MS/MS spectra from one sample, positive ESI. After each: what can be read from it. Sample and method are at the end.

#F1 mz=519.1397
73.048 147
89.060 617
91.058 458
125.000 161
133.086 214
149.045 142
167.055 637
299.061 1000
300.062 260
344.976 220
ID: Likely siloxane background ion. (p = 0.95). Observed at 23.6 min.

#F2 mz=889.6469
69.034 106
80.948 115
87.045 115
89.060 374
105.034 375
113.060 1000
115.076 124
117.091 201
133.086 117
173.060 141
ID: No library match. Formula: undetermined. Small ions: 117.091 C6H13O2+, 115.076 C6H11O2+, 113.060 C6H9O2+, 89.060 C4H9O2+, 87.045 C4H7O2+, 69.034 C4H5O+. Often a marker: 89.060 (polyethylene glycol unit); isomers are possible. Observed at 23.6 min.

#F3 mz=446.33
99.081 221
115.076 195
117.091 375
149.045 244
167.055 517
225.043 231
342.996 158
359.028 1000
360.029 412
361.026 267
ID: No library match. Formula: undetermined. Small ions: 117.091 C6H13O2+, 115.076 C6H11O2+, 99.081 C6H11O+. Observed at 23.6 min.

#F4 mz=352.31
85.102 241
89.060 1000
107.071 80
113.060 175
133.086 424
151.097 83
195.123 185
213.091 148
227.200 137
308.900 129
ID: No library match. Formula: undetermined. Small ions: 113.060 C6H9O2+, 107.071 C4H11O3+, 89.060 C4H9O2+, 85.102 C6H13+. Often a marker: 89.060 (polyethylene glycol unit); isomers are possible. Observed at 23.7 min.

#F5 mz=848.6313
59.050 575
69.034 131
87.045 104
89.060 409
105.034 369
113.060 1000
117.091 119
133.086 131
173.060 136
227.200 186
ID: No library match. Formula: undetermined. Small ions: 117.091 C6H13O2+, 113.060 C6H9O2+, 89.060 C4H9O2+, 87.045 C4H7O2+, 69.034 C4H5O+, 59.050 C3H7O+. Often a marker: 89.060 (polyethylene glycol unit); isomers are possible. Observed at 23.7 min.

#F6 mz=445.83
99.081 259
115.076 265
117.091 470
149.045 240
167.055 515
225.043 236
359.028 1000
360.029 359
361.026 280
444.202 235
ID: Likely siloxane background ion. (p = 0.95). Observed at 23.7 min.

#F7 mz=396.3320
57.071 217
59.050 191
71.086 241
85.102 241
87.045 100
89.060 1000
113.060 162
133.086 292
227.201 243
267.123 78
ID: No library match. Formula: undetermined. Small ions: 113.060 C6H9O2+, 89.060 C4H9O2+, 87.045 C4H7O2+, 85.102 C6H13+, 71.086 C5H11+, 59.050 C3H7O+. Often a marker: 89.060 (polyethylene glycol unit); isomers are possible. Observed at 23.7 min.

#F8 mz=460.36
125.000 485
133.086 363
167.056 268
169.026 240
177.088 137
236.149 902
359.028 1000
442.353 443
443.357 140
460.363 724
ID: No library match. Formula: undetermined. Observed at 23.7 min.

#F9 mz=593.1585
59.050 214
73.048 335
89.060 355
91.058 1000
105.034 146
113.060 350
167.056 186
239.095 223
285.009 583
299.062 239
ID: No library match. Formula: undetermined. Small ions: 113.060 C6H9O2+, 89.060 C4H9O2+, 59.050 C3H7O+. Often a marker: 89.060 (polyethylene glycol unit); isomers are possible. Observed at 23.7 min.

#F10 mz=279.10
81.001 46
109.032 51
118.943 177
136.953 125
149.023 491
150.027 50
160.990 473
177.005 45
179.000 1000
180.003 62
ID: Likely metal adduct ion. (p = 0.51). Observed at 23.7 min.

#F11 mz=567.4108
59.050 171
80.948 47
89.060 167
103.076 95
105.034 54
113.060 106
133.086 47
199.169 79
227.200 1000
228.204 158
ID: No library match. Formula: undetermined. Small ions: 113.060 C6H9O2+, 103.076 C5H11O2+, 89.060 C4H9O2+, 59.050 C3H7O+. Often a marker: 89.060 (polyethylene glycol unit); isomers are possible. Observed at 23.7 min.

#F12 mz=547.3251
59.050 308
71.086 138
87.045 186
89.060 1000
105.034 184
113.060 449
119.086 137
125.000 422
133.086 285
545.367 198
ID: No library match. Formula: undetermined. Small ions: 119.086 C9H11+, 113.060 C6H9O2+, 89.060 C4H9O2+, 87.045 C4H7O2+, 71.086 C5H11+, 59.050 C3H7O+. Often a marker: 89.060 (polyethylene glycol unit); isomers are possible. Observed at 23.7 min.

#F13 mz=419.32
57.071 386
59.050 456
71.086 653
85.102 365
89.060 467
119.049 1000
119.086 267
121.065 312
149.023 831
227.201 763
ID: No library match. Formula: undetermined. Small ions: 121.065 C8H9O+, 119.086 C9H11+, 89.060 C4H9O2+, 85.102 C6H13+, 71.086 C5H11+, 59.050 C3H7O+. Often a marker: 89.060 (polyethylene glycol unit); isomers are possible. Observed at 23.7 min.

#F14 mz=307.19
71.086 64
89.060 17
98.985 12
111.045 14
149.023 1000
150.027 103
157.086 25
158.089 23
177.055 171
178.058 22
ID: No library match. Formula: undetermined. Small ions: 71.086 C5H11+. Observed at 23.7 min.

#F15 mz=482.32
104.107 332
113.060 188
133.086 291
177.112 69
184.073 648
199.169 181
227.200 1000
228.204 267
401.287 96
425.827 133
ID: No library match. Formula: undetermined. Small ions: 113.060 C6H9O2+, 104.107 C5H14NO+. Often a marker: 104.107 (choline); isomers are possible. Observed at 23.7 min.

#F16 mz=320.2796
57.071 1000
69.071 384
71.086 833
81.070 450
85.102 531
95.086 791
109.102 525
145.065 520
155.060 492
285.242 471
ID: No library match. Formula: undetermined. Small ions: 109.102 C8H13+, 95.086 C7H11+, 85.102 C6H13+, 81.070 C6H9+, 71.086 C5H11+, 69.071 C5H9+, 57.071 C4H9+. Observed at 23.7 min.

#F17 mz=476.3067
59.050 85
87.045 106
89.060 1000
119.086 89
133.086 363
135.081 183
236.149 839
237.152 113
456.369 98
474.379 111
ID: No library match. Formula: undetermined. Small ions: 119.086 C9H11+, 89.060 C4H9O2+, 87.045 C4H7O2+, 59.050 C3H7O+. Often a marker: 89.060 (polyethylene glycol unit); isomers are possible. Observed at 23.8 min.

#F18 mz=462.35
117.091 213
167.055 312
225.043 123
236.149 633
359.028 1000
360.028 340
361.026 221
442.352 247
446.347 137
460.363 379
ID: Likely siloxane background ion. (p = 0.95). Observed at 23.8 min.

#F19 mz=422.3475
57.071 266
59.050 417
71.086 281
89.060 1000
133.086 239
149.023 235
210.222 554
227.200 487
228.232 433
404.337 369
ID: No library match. Formula: undetermined. Small ions: 89.060 C4H9O2+, 71.086 C5H11+, 59.050 C3H7O+. Often a marker: 89.060 (polyethylene glycol unit); isomers are possible. Observed at 23.8 min.

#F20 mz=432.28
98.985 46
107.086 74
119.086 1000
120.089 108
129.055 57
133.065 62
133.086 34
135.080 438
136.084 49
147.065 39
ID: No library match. Formula: undetermined. Small ions: 119.086 C9H11+, 107.086 C8H11+. Observed at 23.8 min.

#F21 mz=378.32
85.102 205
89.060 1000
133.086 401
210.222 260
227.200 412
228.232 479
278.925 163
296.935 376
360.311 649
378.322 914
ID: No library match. Formula: undetermined. Small ions: 89.060 C4H9O2+, 85.102 C6H13+. Often a marker: 89.060 (polyethylene glycol unit); isomers are possible. Observed at 23.8 min.

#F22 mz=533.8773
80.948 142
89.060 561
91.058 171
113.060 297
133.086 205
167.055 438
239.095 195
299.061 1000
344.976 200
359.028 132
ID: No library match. Formula: undetermined. Small ions: 113.060 C6H9O2+, 89.060 C4H9O2+. Often a marker: 89.060 (polyethylene glycol unit); isomers are possible. Observed at 23.9 min.

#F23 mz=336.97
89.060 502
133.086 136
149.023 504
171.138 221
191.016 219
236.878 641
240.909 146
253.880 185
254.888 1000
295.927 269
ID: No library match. Formula: undetermined. Small ions: 89.060 C4H9O2+. Often a marker: 89.060 (polyethylene glycol unit); isomers are possible. Observed at 23.9 min.

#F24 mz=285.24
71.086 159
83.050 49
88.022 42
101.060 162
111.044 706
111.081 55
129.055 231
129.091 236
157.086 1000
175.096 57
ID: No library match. Formula: undetermined. Small ions: 71.086 C5H11+. Observed at 23.9 min.

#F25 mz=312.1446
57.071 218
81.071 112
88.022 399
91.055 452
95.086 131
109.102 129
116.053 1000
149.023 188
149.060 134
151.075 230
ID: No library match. Formula: undetermined. Small ions: 109.102 C8H13+, 95.086 C7H11+, 91.055 C7H7+, 81.071 C6H9+. Often a marker: 91.055 (benzyl or tropylium); isomers are possible. Observed at 23.9 min.

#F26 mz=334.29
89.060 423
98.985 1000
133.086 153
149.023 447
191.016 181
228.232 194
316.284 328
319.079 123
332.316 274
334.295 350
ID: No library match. Formula: undetermined. Small ions: 89.060 C4H9O2+. Often a marker: 89.060 (polyethylene glycol unit); isomers are possible. Observed at 23.9 min.

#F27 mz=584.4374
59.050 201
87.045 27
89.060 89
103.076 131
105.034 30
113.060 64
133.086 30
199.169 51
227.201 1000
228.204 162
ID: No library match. Formula: undetermined. Small ions: 113.060 C6H9O2+, 103.076 C5H11O2+, 89.060 C4H9O2+, 59.050 C3H7O+. Observed at 23.9 min.

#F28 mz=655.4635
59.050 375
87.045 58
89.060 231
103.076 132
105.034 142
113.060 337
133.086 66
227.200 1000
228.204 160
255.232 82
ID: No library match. Formula: undetermined. Small ions: 113.060 C6H9O2+, 103.076 C5H11O2+, 89.060 C4H9O2+, 87.045 C4H7O2+, 59.050 C3H7O+. Often a marker: 89.060 (polyethylene glycol unit); isomers are possible. Observed at 24.0 min.

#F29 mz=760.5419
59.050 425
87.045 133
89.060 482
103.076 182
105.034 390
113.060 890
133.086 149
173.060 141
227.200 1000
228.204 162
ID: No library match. Formula: undetermined. Small ions: 113.060 C6H9O2+, 103.076 C5H11O2+, 89.060 C4H9O2+, 87.045 C4H7O2+, 59.050 C3H7O+. Often a marker: 89.060 (polyethylene glycol unit); isomers are possible. Observed at 24.0 min.

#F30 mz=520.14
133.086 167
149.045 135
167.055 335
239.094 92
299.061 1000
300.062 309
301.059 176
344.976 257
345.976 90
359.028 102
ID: Likely siloxane background ion. (p = 0.95). Observed at 24.0 min.

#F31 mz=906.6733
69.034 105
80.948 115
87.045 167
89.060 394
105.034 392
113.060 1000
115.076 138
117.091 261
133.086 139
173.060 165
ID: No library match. Formula: undetermined. Small ions: 117.091 C6H13O2+, 115.076 C6H11O2+, 113.060 C6H9O2+, 89.060 C4H9O2+, 87.045 C4H7O2+, 69.034 C4H5O+. Often a marker: 89.060 (polyethylene glycol unit); isomers are possible. Observed at 24.0 min.

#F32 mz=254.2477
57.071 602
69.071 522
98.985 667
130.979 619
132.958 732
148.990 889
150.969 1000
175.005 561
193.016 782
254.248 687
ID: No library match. Formula: undetermined. Small ions: 69.071 C5H9+, 57.071 C4H9+. Observed at 24.0 min.

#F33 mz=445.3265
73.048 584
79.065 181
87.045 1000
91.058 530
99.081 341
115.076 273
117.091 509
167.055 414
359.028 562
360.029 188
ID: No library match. Formula: undetermined. Small ions: 117.091 C6H13O2+, 115.076 C6H11O2+, 99.081 C6H11O+, 87.045 C4H7O2+. Observed at 24.0 min.

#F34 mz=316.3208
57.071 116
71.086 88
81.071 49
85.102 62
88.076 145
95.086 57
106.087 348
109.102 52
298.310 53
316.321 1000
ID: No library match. Formula: undetermined. Small ions: 109.102 C8H13+, 106.087 C4H12NO2+, 95.086 C7H11+, 88.076 C4H10NO+, 85.102 C6H13+, 81.071 C6H9+, 71.086 C5H11+. Observed at 24.0 min.

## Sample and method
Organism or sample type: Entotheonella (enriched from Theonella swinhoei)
Mass spectrometer: Q Exactive
Data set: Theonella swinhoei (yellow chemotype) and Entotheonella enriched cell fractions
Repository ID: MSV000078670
